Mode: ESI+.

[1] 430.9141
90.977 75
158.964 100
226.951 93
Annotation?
Reads as inorganic or metal-containing ion. (p = 0.80). Eluted at 1.8 min.

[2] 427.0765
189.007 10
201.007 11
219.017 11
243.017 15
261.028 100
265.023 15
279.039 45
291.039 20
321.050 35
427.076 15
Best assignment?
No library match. Formula candidates: C12H19N4O11S+, score 0.08. Eluted at 1.8 min.

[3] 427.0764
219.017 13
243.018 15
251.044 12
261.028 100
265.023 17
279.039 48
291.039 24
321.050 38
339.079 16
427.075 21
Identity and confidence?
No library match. No confident formula. Precursor loses C6H10O5 to 265.023, C6H8O6 to 251.044. Eluted at 1.9 min.

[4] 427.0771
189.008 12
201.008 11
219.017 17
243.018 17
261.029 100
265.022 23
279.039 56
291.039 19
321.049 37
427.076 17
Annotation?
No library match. Formula candidates: C12H21N4O9P2+, score 0.12. Eluted at 1.9 min.

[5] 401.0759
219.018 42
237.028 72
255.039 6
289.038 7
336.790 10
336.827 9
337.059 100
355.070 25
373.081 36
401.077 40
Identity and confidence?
Reads as metal adduct ion. This scan alone may not settle the call. (p = 0.70). Eluted at 2.5 min.

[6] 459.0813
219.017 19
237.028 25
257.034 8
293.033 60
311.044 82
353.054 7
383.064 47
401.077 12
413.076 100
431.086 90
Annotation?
Reads as metal adduct ion. (p = 0.64). Eluted at 3.0 min.

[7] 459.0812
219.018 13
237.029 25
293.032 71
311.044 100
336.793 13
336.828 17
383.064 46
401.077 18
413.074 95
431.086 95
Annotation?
Reads as metal adduct ion. (p = 0.64). Eluted at 3.0 min.

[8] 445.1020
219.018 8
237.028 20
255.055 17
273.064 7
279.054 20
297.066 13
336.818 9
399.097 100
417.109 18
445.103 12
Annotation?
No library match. Formula candidates: C16H21N4O9S+, score 0.62. The first would be C16H20N4O9S as [M+H]+. Under C16H21N4O9S+: fragment formulas: 417.109 C15H21N4O8S+, 399.097 C15H19N4O7S+, 273.064 C8H17O8S+, 237.028 C5H9N4O5S+. Precursor loses CO to 417.109, CH2O2 to 399.097. Eluted at 3.2 min.

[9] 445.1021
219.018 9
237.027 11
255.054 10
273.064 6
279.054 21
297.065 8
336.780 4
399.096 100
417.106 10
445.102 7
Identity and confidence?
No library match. Formula candidates: C18H22ClN2O9+, score 0.09. Precursor loses CH2O2 to 399.096. Eluted at 3.2 min.

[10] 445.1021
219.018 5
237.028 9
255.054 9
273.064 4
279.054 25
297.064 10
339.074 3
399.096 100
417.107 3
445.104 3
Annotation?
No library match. Formula candidates: C16H21N4O9S+, score 0.64. The first would be C16H20N4O9S as [M+H]+. Under C16H21N4O9S+: peaks explained: 399.096 C15H19N4O7S+, 297.064 C10H17O8S+, 255.054 C8H15O7S+. Precursor loses CH2O2 to 399.096. Eluted at 3.2 min.

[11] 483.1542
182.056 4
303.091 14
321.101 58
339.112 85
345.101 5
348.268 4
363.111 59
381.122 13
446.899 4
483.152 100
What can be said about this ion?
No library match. No confident formula. Precursor loses C6H10O5 to 321.101, C6H12O6 to 303.091. Eluted at 3.3 min.

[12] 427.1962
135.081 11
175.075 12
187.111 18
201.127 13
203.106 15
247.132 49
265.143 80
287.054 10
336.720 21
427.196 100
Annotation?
Likely formula C21H30O9 ([M+H]+, ion C21H31O9+). (p = 0.88). Eluted at 3.4 min.
Peaks: m/z 135.081 C9H11O+ | m/z 175.075 C11H11O2+ | m/z 201.127 C14H17O+ | m/z 247.132 C15H19O3+ (C6H12O6 lost) | m/z 265.143 C15H21O4+ (C6H10O5 lost) | m/z 427.196 C21H31O9+ precursor

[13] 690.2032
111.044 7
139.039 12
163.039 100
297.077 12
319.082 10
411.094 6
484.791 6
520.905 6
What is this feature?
Likely formula C32H32O16 ([M+NH4]+, ion C32H36NO16+). (p = 0.78). Eluted at 3.5 min.
Peaks: m/z 111.044 C6H7O2+ | m/z 139.039 C7H7O3+ | m/z 163.039 C9H7O3+ | m/z 297.077 C17H13O5+ | m/z 319.082 C16H15O7+ | m/z 411.094 C18H19O11+

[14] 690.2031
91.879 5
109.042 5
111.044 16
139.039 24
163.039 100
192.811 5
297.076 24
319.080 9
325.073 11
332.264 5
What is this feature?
Likely formula C32H32O16 ([M+NH4]+, ion C32H36NO16+). (p = 0.76). Eluted at 3.7 min.
Peaks: m/z 111.044 C6H7O2+ | m/z 139.039 C7H7O3+ | m/z 163.039 C9H7O3+ | m/z 297.076 C17H13O5+ | m/z 325.073 C18H13O6+

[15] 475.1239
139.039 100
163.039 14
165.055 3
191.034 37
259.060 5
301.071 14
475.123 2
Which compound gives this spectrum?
Tentative composition C23H23O11+. (p = 0.79). Eluted at 3.7 min.
Peaks: m/z 139.039 C7H7O3+ | m/z 163.039 C9H7O3+ | m/z 191.034 C10H7O4+ | m/z 259.060 C14H11O5+ | m/z 301.071 C16H13O6+ (C7H10O5 lost) | m/z 475.123 C23H23O11+ precursor

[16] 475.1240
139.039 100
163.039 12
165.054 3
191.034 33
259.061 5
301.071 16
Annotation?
Tentative composition C23H23O11+. (p = 0.79). Eluted at 3.8 min.
Peaks: m/z 139.039 C7H7O3+ | m/z 163.039 C9H7O3+ | m/z 191.034 C10H7O4+ | m/z 259.061 C14H11O5+ | m/z 301.071 C16H13O6+ (C7H10O5 lost)

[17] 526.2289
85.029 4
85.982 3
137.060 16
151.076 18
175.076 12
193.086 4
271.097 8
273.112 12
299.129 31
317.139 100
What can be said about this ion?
[M+NH4]+ of C25H32O11; a weak lead is 4,7'-Epoxy-3'-methoxy-4',5,9,9'-lignanetetrol 9'-glucoside, COc1cc(C2Oc3c(O)cc(CCCO)cc3C2COC2OC(CO)C(O)C(O)C2O)ccc1O or something close to it. Class: 2-arylbenzofuran flavonoids. (p = 0.52). Eluted at 3.8 min.
Peaks: m/z 137.060 C8H9O2+ | m/z 151.076 C9H11O2+ | m/z 175.076 C11H11O2+ | m/z 193.086 C11H13O3+ | m/z 271.097 C16H15O4+ | m/z 273.112 C16H17O4+ | m/z 299.129 C18H19O4+ | m/z 317.139 C18H21O5+
Candidates for C25H32O11 [M+NH4]+, with the chance of each: 0.28 4,7'-Epoxy-3'-methoxy-4',5,9,9'-lignanetetrol 9'-glucoside, COc1cc(C2Oc3c(O)cc(CCCO)cc3C2COC2OC(CO)C(O)C(O)C2O)ccc1O | 0.04 Massonianoside D, COc1cc(C2Oc3c(O)cc(CCCO)cc3C2CO)ccc1OC1OC(CO)C(O)C(O)C1O | 0.68 none of these

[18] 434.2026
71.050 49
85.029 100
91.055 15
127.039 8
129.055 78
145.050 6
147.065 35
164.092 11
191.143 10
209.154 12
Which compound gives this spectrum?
[M+NH4]+ of C19H28O10; a weak lead is CC1OC(OC2C(OCc3ccccc3)OC(CO)C(O)C2O)C(O)C(O)C1O or something close to it. Class: Organooxygen compounds. (p = 0.52). Eluted at 3.9 min.
Peaks: m/z 71.050 C4H7O+ | m/z 85.029 C4H5O2+ | m/z 91.055 C7H7+ | m/z 127.039 C6H7O3+ | m/z 129.055 C6H9O3+ | m/z 145.050 C6H9O4+ | m/z 147.065 C6H11O4+ | m/z 164.092 C6H14NO4+ | m/z 191.143 C13H19O+ | m/z 209.154 C13H21O2+
Candidates for C19H28O10 [M+NH4]+, with the chance of each: 0.15 hydrangeifolin I, CC1OC(OCC2OC(OCc3ccccc3)C(O)C(O)C2O)C(O)C(O)C1O | 0.12 CC1OC(OC2C(OCc3ccccc3)OC(CO)C(O)C2O)C(O)C(O)C1O | 0.73 none of these

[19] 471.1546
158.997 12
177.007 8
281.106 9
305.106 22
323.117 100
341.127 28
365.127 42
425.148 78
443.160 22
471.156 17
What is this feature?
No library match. Formula candidates: C19H27N4O8S+, score 0.22. Precursor loses CO to 443.160. Eluted at 3.9 min.

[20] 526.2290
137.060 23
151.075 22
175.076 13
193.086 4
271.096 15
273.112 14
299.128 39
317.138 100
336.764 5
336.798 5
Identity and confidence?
[M+NH4]+ of C25H32O11; a weak lead is 4,7'-Epoxy-3'-methoxy-4',5,9,9'-lignanetetrol 9'-glucoside, COc1cc(C2Oc3c(O)cc(CCCO)cc3C2COC2OC(CO)C(O)C(O)C2O)ccc1O or something close to it. Class: 2-arylbenzofuran flavonoids. (p = 0.52). Eluted at 4.0 min.
Peaks: m/z 137.060 C8H9O2+ | m/z 151.075 C9H11O2+ | m/z 175.076 C11H11O2+ | m/z 271.096 C16H15O4+ | m/z 273.112 C16H17O4+ | m/z 299.128 C18H19O4+ | m/z 317.138 C18H21O5+
Candidates for C25H32O11 [M+NH4]+, with the chance of each: 0.28 4,7'-Epoxy-3'-methoxy-4',5,9,9'-lignanetetrol 9'-glucoside, COc1cc(C2Oc3c(O)cc(CCCO)cc3C2COC2OC(CO)C(O)C(O)C2O)ccc1O | 0.04 Massonianoside D, COc1cc(C2Oc3c(O)cc(CCCO)cc3C2CO)ccc1OC1OC(CO)C(O)C(O)C1O | 0.68 none of these

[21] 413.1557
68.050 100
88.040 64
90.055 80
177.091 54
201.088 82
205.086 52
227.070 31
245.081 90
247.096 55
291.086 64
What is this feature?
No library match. Formula candidates: C18H25N2O9+, score 0.48. By mass alone: 90.055 C3H8NO2+, 88.040 C3H6NO2+, 68.050 C4H6N+. Eluted at 4.1 min.

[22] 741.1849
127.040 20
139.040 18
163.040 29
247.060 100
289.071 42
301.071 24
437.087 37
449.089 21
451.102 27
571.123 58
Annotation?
[M+H]+ of C39H32O15, probably cinchonain IIa, O=C1CC(c2ccc(O)c(O)c2)c2c(cc(O)c3c2OC(c2ccc(O)c(O)c2)C(O)C3c2c(O)cc(O)c3c2OC(c2ccc(O)c(O)c2)C(O)C3)O1. Class: Flavonoids. (p = 0.71). Eluted at 4.1 min.
Peaks: m/z 127.040 C6H7O3+ | m/z 139.040 C7H7O3+ | m/z 163.040 C9H7O3+ | m/z 247.060 C13H11O5+ | m/z 289.071 C15H13O6+ (piece *c1c(O)cc(O)c2c1OC(c1ccc(O)c(O)c1)C(O)C2) | m/z 301.071 C16H13O6+ | m/z 437.087 C23H17O9+ | m/z 449.089 C24H17O9+ | m/z 451.102 C24H19O9+ | m/z 571.123 C31H23O11+ (C8H10O4 lost)
Candidates for C39H32O15 [M+H]+, with the chance of each: 0.71 cinchonain IIa, O=C1CC(c2ccc(O)c(O)c2)c2c(cc(O)c3c2OC(c2ccc(O)c(O)c2)C(O)C3c2c(O)cc(O)c3c2OC(c2ccc(O)c(O)c2)C(O)C3)O1 | 0.29 none of these

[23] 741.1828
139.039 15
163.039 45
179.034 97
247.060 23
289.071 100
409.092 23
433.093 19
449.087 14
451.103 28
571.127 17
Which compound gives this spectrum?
[M+H]+ of C39H32O15, probably cinchonain IIa, O=C1CC(c2ccc(O)c(O)c2)c2c(cc(O)c3c2OC(c2ccc(O)c(O)c2)C(O)C3c2c(O)cc(O)c3c2OC(c2ccc(O)c(O)c2)C(O)C3)O1. Class: Flavonoids. (p = 0.75). Eluted at 4.2 min.
Peaks: m/z 139.039 C7H7O3+ | m/z 163.039 C9H7O3+ | m/z 179.034 C9H7O4+ | m/z 247.060 C13H11O5+ | m/z 289.071 C15H13O6+ (piece *c1c(O)cc(O)c2c1OC(c1ccc(O)c(O)c1)C(O)C2) | m/z 409.092 C22H17O8+ | m/z 433.093 C24H17O8+ | m/z 449.087 C24H17O9+ | m/z 451.103 C24H19O9+ | m/z 571.127 C31H23O11+ (C8H10O4 lost)
Candidates for C39H32O15 [M+H]+, with the chance of each: 0.75 cinchonain IIa, O=C1CC(c2ccc(O)c(O)c2)c2c(cc(O)c3c2OC(c2ccc(O)c(O)c2)C(O)C3c2c(O)cc(O)c3c2OC(c2ccc(O)c(O)c2)C(O)C3)O1 | 0.25 none of these

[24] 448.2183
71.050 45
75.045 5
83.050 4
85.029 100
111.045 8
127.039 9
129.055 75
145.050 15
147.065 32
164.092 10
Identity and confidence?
[M+NH4]+ of C20H30O10; a weak lead is CC1OC(OC2C(O)C(CO)OC(OCCc3ccccc3)C2O)C(O)C(O)C1O or something close to it. (p = 0.52). Eluted at 4.3 min.
Peaks: m/z 71.050 C4H7O+ | m/z 75.045 C3H7O2+ | m/z 83.050 C5H7O+ | m/z 85.029 C4H5O2+ | m/z 111.045 C6H7O2+ | m/z 127.039 C6H7O3+ | m/z 129.055 C6H9O3+ | m/z 145.050 C6H9O4+ | m/z 147.065 C6H11O4+ | m/z 164.092 C6H14NO4+
Candidates for C20H30O10 [M+NH4]+, with the chance of each: 0.30 2-Phenylethyl D-rutinoside, CC1OC(OCC2OC(OCCc3ccccc3)C(O)C(O)C2O)C(O)C(O)C1O | 0.05 CC1OC(OC2C(O)C(CO)OC(OCCc3ccccc3)C2O)C(O)C(O)C1O | 0.04 CC1OC(OC2C(OCCc3ccccc3)OC(CO)C(O)C2O)C(O)C(O)C1O | 0.61 none of these

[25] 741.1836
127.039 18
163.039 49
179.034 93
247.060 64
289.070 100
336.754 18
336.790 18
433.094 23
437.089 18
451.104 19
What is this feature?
[M+H]+ of C39H32O15, probably cinchonain IIa, O=C1CC(c2ccc(O)c(O)c2)c2c(cc(O)c3c2OC(c2ccc(O)c(O)c2)C(O)C3c2c(O)cc(O)c3c2OC(c2ccc(O)c(O)c2)C(O)C3)O1. Class: Flavonoids. (p = 0.73). Eluted at 4.3 min.
Peaks: m/z 127.039 C6H7O3+ | m/z 163.039 C9H7O3+ | m/z 179.034 C9H7O4+ | m/z 247.060 C13H11O5+ | m/z 289.070 C15H13O6+ (piece *c1c(O)cc(O)c2c1OC(c1ccc(O)c(O)c1)C(O)C2) | m/z 433.094 C24H17O8+ | m/z 437.089 C23H17O9+ | m/z 451.104 C24H19O9+
Candidates for C39H32O15 [M+H]+, with the chance of each: 0.73 cinchonain IIa, O=C1CC(c2ccc(O)c(O)c2)c2c(cc(O)c3c2OC(c2ccc(O)c(O)c2)C(O)C3c2c(O)cc(O)c3c2OC(c2ccc(O)c(O)c2)C(O)C3)O1 | 0.27 none of these

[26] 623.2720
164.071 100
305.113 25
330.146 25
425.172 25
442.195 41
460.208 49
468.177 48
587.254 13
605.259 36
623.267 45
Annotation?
Tentative composition C32H39N4O9+. (p = 0.51). Eluted at 4.3 min.
Peaks: m/z 164.071 C9H10NO2+ | m/z 305.113 C15H17N2O5+ | m/z 330.146 C17H20N3O4+ | m/z 425.172 C23H25N2O6+ (C9H14N2O3 lost) | m/z 460.208 C23H30N3O7+ (C9H9NO2 lost) | m/z 468.177 C24H26N3O7+ (C8H13NO2 lost) | m/z 587.254 C32H35N4O7+ (2 H2O lost) | m/z 605.259 C32H37N4O8+ (H2O lost) | m/z 623.267 C32H39N4O9+ precursor

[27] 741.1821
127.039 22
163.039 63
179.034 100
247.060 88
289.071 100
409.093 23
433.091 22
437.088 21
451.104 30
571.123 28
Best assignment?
[M+H]+ of C39H32O15, probably cinchonain IIa, O=C1CC(c2ccc(O)c(O)c2)c2c(cc(O)c3c2OC(c2ccc(O)c(O)c2)C(O)C3c2c(O)cc(O)c3c2OC(c2ccc(O)c(O)c2)C(O)C3)O1. Class: Flavonoids. (p = 0.75). Eluted at 4.3 min.
Peaks: m/z 127.039 C6H7O3+ | m/z 163.039 C9H7O3+ | m/z 179.034 C9H7O4+ | m/z 247.060 C13H11O5+ | m/z 289.071 C15H13O6+ (piece *c1c(O)cc(O)c2c1OC(c1ccc(O)c(O)c1)C(O)C2) | m/z 409.093 C22H17O8+ | m/z 437.088 C23H17O9+ | m/z 451.104 C24H19O9+ | m/z 571.123 C31H23O11+ (C8H10O4 lost)
Candidates for C39H32O15 [M+H]+, with the chance of each: 0.75 cinchonain IIa, O=C1CC(c2ccc(O)c(O)c2)c2c(cc(O)c3c2OC(c2ccc(O)c(O)c2)C(O)C3c2c(O)cc(O)c3c2OC(c2ccc(O)c(O)c2)C(O)C3)O1 | 0.25 none of these

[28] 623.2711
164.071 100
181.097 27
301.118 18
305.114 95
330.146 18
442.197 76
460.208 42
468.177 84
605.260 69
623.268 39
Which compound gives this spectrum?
Likely formula C32H38N4O9 ([M+H]+, ion C32H39N4O9+). (p = 0.75). Eluted at 4.4 min.
Peaks: m/z 164.071 C9H10NO2+ | m/z 181.097 C9H13N2O2+ | m/z 301.118 C16H17N2O4+ | m/z 305.114 C15H17N2O5+ | m/z 330.146 C17H20N3O4+ | m/z 442.197 C23H28N3O6+ (C9H11NO3 lost) | m/z 460.208 C23H30N3O7+ (C9H9NO2 lost) | m/z 468.177 C24H26N3O7+ (C8H13NO2 lost) | m/z 605.260 C32H37N4O8+ (H2O lost) | m/z 623.268 C32H39N4O9+ precursor

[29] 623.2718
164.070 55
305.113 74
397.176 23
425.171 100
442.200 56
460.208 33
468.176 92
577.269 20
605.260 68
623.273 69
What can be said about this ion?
Tentative composition C32H39N4O9+. (p = 0.51). Eluted at 4.5 min.
Peaks: m/z 164.070 C9H10NO2+ | m/z 305.113 C15H17N2O5+ | m/z 397.176 C22H25N2O5+ | m/z 425.171 C23H25N2O6+ (C9H14N2O3 lost) | m/z 442.200 C23H28N3O6+ (C9H11NO3 lost) | m/z 460.208 C23H30N3O7+ (C9H9NO2 lost) | m/z 468.176 C24H26N3O7+ (C8H13NO2 lost) | m/z 577.269 C31H37N4O7+ (CH2O2 lost) | m/z 605.260 C32H37N4O8+ (H2O lost) | m/z 623.273 C32H39N4O9+ precursor

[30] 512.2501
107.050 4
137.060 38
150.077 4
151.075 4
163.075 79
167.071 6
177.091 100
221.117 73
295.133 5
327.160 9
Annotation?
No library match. No confident formula. Eluted at 4.5 min.

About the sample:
Organism or sample type: Wollemia nobilis
Acquired on: Orbitrap Fusion
Material: leaf
Setting: botanical garden, adult live plants
Title: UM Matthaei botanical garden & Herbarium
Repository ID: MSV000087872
